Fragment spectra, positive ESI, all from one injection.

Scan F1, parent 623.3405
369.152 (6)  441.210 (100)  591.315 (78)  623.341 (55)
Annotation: Ion C31H52NaO11+, likely [M+Na]+ of C31H52O11; structure open. It comes off at 10.1 min.
Peak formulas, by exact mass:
  369.152 C16H26NaO8+
  441.210 C20H34NaO9+ (loss of C11H18O2)
  591.315 C30H48NaO10+ (loss of CH4O)
  623.341 precursor

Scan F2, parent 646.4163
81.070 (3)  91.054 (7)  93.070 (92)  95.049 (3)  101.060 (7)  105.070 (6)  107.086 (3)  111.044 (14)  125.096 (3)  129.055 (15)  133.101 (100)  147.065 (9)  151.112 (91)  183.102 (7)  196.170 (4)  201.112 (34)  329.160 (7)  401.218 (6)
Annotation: Tentative composition C33H60NO11+. This ion alone may not settle the call. It comes off at 10.1 min.
Peak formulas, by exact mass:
  91.054 C7H7+
  93.070 C7H9+
  101.060 C5H9O2+
  105.070 C8H9+
  111.044 C6H7O2+
  133.101 C10H13+
  147.065 C6H11O4+
  151.112 C10H15O+
  183.102 C10H15O3+
  201.112 C10H17O4+
  329.160 C16H25O7+
  401.218 C20H33O8+

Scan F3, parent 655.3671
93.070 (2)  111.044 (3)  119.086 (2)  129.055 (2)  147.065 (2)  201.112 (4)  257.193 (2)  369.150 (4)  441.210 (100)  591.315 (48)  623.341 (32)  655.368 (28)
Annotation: Ion C32H56NaO12+, likely [M+Na]+ of C32H56O12; structure open. A better scan would help confirm this. It comes off at 10.4 min.
Peak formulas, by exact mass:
  441.210 C20H34NaO9+
  623.341 C31H52NaO11+ (loss of CH4O)
  655.368 precursor

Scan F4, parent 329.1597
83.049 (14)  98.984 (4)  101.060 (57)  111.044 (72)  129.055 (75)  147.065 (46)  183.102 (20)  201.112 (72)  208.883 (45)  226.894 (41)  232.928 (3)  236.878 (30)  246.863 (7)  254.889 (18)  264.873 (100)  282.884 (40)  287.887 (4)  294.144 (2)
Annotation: Tentative composition C16H25O7+. Possibly formed in the source. It comes off at 13.2 min.
Peak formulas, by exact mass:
  83.049 C5H7O+
  101.060 C5H9O2+
  111.044 C6H7O2+
  147.065 C6H11O4+ (loss of C10H14O3)
  183.102 C10H15O3+ (loss of C6H10O4)
  201.112 C10H17O4+ (loss of C6H8O3)

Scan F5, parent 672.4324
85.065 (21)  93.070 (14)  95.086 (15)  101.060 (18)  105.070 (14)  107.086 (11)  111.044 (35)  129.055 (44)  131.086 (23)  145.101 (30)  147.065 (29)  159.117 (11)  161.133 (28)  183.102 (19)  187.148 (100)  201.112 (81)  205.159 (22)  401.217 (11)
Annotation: Tentative composition C35H62NO11+. It comes off at 10.6 min.
Peak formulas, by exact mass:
  85.065 C5H9O+
  93.070 C7H9+
  95.086 C7H11+
  101.060 C5H9O2+
  105.070 C8H9+
  107.086 C8H11+
  111.044 C6H7O2+
  131.086 C10H11+
  145.101 C11H13+
  147.065 C6H11O4+
  159.117 C12H15+
  161.133 C12H17+
  183.102 C10H15O3+
  187.148 C14H19+
  201.112 C10H17O4+
  205.159 C14H21O+
  401.217 C20H33O8+

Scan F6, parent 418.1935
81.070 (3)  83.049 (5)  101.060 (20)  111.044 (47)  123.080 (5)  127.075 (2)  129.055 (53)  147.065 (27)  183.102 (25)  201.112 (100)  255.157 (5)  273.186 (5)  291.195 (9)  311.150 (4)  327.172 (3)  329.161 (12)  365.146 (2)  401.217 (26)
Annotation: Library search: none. Formula: undetermined. Low-mass fragments fit 147.065 C6H11O4+, 111.044 C6H7O2+, 101.060 C5H9O2+. It comes off at 9.1 min.

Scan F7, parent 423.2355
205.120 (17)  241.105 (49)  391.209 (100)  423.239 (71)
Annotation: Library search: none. Formula candidates: C21H36NaO7+ (score 0.65, explains 95%). If right, neutral C21H36O7, [M+Na]+. Assuming C21H36NaO7+: fragments: 391.209 C20H32NaO6+, 241.105 C10H18NaO5+, 205.120 C11H18NaO2+. Neutral losses: CH4O to 391.209. It comes off at 9.3 min.

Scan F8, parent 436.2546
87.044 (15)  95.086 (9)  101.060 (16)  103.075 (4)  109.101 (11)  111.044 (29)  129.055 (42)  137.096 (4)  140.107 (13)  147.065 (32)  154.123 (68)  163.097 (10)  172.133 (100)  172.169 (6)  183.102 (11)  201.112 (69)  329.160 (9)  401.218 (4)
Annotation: Tentative composition C20H38NO9+. This ion alone may not settle the call. It comes off at 11.5 min.
Peak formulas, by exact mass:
  87.044 C4H7O2+
  95.086 C7H11+
  101.060 C5H9O2+
  109.101 C8H13+
  111.044 C6H7O2+
  137.096 C9H13O+
  140.107 C8H14NO+
  147.065 C6H11O4+
  154.123 C9H16NO+
  163.097 C7H15O4+
  172.133 C9H18NO2+
  172.169 C10H22NO+
  183.102 C10H15O3+
  201.112 C10H17O4+

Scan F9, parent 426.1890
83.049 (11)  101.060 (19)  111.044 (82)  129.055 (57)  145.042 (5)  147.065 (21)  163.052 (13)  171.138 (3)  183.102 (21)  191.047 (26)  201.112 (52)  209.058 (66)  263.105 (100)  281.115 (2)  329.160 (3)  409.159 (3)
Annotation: Tentative composition C22H29NNaO6+. This ion alone may not settle the call. It comes off at 9.1 min.
Peak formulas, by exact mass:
  83.049 C5H7O+
  101.060 C5H9O2+
  111.044 C6H7O2+
  147.065 C6H11O4+
  183.102 C10H15O3+
  191.047 C12H8NaO+
  201.112 C10H17O4+
  209.058 C12H10NaO2+
  263.105 C16H16NaO2+ (loss of C6H13NO4)

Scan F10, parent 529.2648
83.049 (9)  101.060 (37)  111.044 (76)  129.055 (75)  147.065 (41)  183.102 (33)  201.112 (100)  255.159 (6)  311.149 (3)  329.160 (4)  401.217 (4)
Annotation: Tentative composition C26H41O11+. This ion alone may not settle the call. It comes off at 9.3 min.
Peak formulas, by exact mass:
  83.049 C5H7O+
  101.060 C5H9O2+
  111.044 C6H7O2+
  147.065 C6H11O4+
  183.102 C10H15O3+
  201.112 C10H17O4+
  255.159 C14H23O4+
  329.160 C16H25O7+
  401.217 C20H33O8+ (loss of C6H8O3)

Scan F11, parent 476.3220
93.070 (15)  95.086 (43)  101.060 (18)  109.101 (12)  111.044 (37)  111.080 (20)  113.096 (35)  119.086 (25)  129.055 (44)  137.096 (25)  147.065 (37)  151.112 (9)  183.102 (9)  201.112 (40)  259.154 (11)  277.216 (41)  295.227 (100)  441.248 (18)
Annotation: Ion C24H46NO8+, likely [M+NH4]+ of C24H42O8; structure open. It comes off at 9.5 min.
Peak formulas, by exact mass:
  93.070 C7H9+
  95.086 C7H11+
  101.060 C5H9O2+
  109.101 C8H13+
  111.044 C6H7O2+
  111.080 C7H11O+
  113.096 C7H13O+
  119.086 C9H11+
  137.096 C9H13O+
  147.065 C6H11O4+
  151.112 C10H15O+
  183.102 C10H15O3+
  201.112 C10H17O4+
  259.154 C13H23O5+
  295.227 C18H31O3+ (loss of C6H15NO5)

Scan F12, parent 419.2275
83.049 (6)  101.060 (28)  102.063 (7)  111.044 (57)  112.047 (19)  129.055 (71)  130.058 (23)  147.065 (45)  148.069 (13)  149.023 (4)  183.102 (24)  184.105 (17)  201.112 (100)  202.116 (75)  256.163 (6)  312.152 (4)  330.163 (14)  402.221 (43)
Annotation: Tentatively (AA-BD)2 linear, O=C(O)CCCCC(=O)OCCCCOC(=O)CCCCC(=O)OCCCCO (C20H34O9, [M+H]+). It comes off at 12.7 min.
Peak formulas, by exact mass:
  83.049 C5H7O+
  101.060 C5H9O2+
  111.044 C6H7O2+
  147.065 C6H11O4+
  149.023 C8H5O3+
  183.102 C10H15O3+
  201.112 C10H17O4+
Chance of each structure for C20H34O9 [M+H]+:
  (AA-BD)2 linear, O=C(O)CCCCC(=O)OCCCCOC(=O)CCCCC(=O)OCCCCO 0.58
  none of these 0.42

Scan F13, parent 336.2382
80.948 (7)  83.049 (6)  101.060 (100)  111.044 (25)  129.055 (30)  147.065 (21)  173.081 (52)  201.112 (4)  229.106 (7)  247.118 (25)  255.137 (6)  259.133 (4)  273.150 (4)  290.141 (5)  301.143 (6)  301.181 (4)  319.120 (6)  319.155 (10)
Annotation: Tentative composition C16H34NO6+. It comes off at 14.4 min.
Peak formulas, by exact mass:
  83.049 C5H7O+
  101.060 C5H9O2+
  111.044 C6H7O2+
  147.065 C6H11O4+ (loss of C10H23NO2)
  173.081 C8H13O4+ (loss of C8H21NO2)

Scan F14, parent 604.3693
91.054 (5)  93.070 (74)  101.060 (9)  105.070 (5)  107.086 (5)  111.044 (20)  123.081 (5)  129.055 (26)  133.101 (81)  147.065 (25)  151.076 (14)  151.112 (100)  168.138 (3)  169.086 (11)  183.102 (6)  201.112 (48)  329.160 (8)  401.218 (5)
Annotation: Ion C30H54NO11+, likely [M+NH4]+ of C30H50O11; structure open. It comes off at 9.6 min.
Peak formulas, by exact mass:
  91.054 C7H7+
  93.070 C7H9+
  101.060 C5H9O2+
  105.070 C8H9+
  107.086 C8H11+
  111.044 C6H7O2+
  123.081 C8H11O+
  133.101 C10H13+
  147.065 C6H11O4+
  151.076 C9H11O2+
  151.112 C10H15O+
  169.086 C9H13O3+
  183.102 C10H15O3+
  201.112 C10H17O4+
  329.160 C16H25O7+
  401.218 C20H33O8+

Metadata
Source given for the study: environmental samples
Acquired on: Q Exactive
Preparation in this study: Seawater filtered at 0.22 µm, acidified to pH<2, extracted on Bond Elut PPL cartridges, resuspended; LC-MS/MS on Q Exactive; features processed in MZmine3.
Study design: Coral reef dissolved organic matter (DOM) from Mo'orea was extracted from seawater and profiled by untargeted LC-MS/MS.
Method: Q Exactive LC-MS/MS, PPL extract
Setting: coral reef, Mo'orea
Material: seawater DOM (PPL extract)
Data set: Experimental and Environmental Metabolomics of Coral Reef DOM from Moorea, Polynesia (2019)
